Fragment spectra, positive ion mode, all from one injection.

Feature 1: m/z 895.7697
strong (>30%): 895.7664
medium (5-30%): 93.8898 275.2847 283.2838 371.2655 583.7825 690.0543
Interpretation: Ion formula C56H104NaO6+; adduct and structure open. This ion alone may not settle the call.

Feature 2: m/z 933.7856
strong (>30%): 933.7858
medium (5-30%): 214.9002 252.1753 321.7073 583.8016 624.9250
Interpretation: Ion formula C59H106NaO6+; adduct and structure open. This ion alone may not settle the call.

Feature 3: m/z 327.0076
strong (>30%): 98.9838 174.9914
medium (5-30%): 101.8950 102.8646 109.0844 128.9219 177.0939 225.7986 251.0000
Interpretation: Best ion formula, uncertain: C9H19Cl3O4P+. Estimated probability 0.80.
Chance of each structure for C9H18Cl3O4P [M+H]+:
  Tris(2-chloropropyl) phosphate, CC(Cl)COP(=O)(OCC(C)Cl)OCC(C)Cl (0.38)
  Tris(1-chloro-2-propyl)phosphate, CC(CCl)OP(=O)(OC(C)CCl)OC(C)CCl (0.17)
  bis(1-chloropropan-2-yl) 2-chloropropyl phosphate, CC(Cl)COP(=O)(OC(C)CCl)OC(C)CCl (0.06)
  1-chloropropan-2-yl bis(2-chloropropyl) phosphate, CC(Cl)COP(=O)(OCC(C)Cl)OC(C)CCl (0.04)
  Tris(3-chloropropyl) phosphate, O=P(OCCCCl)(OCCCCl)OCCCCl (0.04)
  other (0.31)

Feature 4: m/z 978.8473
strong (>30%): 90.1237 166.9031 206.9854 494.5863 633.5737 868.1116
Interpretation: Best ion formula, uncertain: C63H112NO6+. Some main peaks are unassigned, so the spectrum may be mixed.

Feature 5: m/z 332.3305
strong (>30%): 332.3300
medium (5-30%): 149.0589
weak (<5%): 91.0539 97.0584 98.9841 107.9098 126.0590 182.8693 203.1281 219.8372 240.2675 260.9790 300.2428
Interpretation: Best ion formula, uncertain: C23H42N+.

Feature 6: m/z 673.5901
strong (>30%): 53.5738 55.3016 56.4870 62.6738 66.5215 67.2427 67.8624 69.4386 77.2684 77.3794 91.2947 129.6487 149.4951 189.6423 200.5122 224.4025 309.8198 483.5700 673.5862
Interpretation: Ion formula C45H78NaO2+; adduct and structure open. This ion alone may not settle the call. Some main peaks are unassigned, so the spectrum may be mixed.

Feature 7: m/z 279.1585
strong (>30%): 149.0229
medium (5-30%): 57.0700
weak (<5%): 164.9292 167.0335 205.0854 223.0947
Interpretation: Tentatively Dibutyl phthalate, CCCCOC(=O)c1ccccc1C(=O)OCCCC or a related isomer (C16H22O4, [M+H]+). Estimated probability 0.55.
Assigned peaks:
  57.0700: C4H9+
  149.0229: C8H5O3+ (loss of C8H18O)
Chance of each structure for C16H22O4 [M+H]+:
  Dibutyl phthalate, CCCCOC(=O)c1ccccc1C(=O)OCCCC (0.55)
  Diisobutyl phthalate, CC(C)COC(=O)c1ccccc1C(=O)OCC(C)C (0.11)
  other (0.34)

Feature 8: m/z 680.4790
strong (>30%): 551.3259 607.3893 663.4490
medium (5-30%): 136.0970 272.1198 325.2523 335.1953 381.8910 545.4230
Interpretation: Best ion formula, uncertain: C42H67NO4P+. Estimated probability 0.63.
Assigned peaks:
  325.2523: C23H33O+
  551.3259: C34H48O4P+ (loss of C8H19N)
  607.3893: C38H56O4P+ (loss of C4H11N)
  663.4490: C42H64O4P+ (loss of NH3)

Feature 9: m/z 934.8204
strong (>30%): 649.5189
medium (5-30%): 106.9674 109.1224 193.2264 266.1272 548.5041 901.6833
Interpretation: Best ion formula, uncertain: C61H108NO5+. This ion alone may not settle the call. Estimated probability 0.67.
Assigned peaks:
  548.5041: C35H66NO3+
  649.5189: C43H69O4+

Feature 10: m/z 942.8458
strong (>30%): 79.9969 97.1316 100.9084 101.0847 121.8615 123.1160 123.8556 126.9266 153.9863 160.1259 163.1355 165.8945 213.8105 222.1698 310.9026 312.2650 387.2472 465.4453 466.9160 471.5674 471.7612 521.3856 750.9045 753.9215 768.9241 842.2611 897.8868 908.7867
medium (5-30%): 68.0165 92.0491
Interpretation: Best ion formula, uncertain: C60H112NO6+. Some main peaks are unassigned, so the spectrum may be mixed.

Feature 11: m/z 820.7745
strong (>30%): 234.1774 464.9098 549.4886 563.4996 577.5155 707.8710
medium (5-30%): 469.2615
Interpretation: Best ion formula, uncertain: C52H102NO5+.
Assigned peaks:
  563.4996: C36H67O4+
  577.5155: C37H69O4+

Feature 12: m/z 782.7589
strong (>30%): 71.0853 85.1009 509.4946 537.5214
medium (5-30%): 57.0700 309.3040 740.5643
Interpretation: Ion formula C49H100NO5+; adduct and structure open. Class: Glycerolipids. Estimated probability 1.00.
Assigned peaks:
  57.0700: C4H9+
  71.0853: C5H11+
  85.1009: C6H13+
  537.5214: C35H69O3+

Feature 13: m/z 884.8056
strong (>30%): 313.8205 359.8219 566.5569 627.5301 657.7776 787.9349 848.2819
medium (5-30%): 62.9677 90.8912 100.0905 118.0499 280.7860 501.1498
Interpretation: Best ion formula, uncertain: C57H106NO5+. This ion alone may not settle the call.

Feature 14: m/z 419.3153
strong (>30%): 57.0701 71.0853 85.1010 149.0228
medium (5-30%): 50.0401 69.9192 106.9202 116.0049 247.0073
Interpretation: Formula candidates: C26H43O4+ (score 0.67, explains 61%). Top candidate: [M+H]+ of C26H42O4. Under C26H43O4+: main product ions: 149.0228 C8H5O3+, 85.1010 C6H13+, 71.0853 C5H11+, 57.0701 C4H9+.

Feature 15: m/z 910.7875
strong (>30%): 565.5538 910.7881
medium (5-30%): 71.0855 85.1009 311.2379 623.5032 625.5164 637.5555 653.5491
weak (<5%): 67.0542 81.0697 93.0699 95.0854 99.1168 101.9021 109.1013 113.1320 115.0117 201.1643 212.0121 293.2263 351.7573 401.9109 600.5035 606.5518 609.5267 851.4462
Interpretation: Unassigned.

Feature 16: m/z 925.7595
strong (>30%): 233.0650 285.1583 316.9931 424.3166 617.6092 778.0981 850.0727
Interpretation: Best ion formula, uncertain: C57H106KO6+. This ion alone may not settle the call. Some main peaks are unassigned, so the spectrum may be mixed.

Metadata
Species: Homo sapiens
MS platform: Thermo Q Exactive Orbitrap
Preparation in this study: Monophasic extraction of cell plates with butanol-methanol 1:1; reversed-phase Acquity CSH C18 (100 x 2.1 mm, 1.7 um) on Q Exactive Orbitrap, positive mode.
This injection: material: prostate cancer cells; extract: butanol-methanol 1:1; genotype: THEM6 overexpression; strain: CWR22res; chromatography: Reversed phase; Acquity CSH C18 (100 x 2.1mm, 1.7um)
Title: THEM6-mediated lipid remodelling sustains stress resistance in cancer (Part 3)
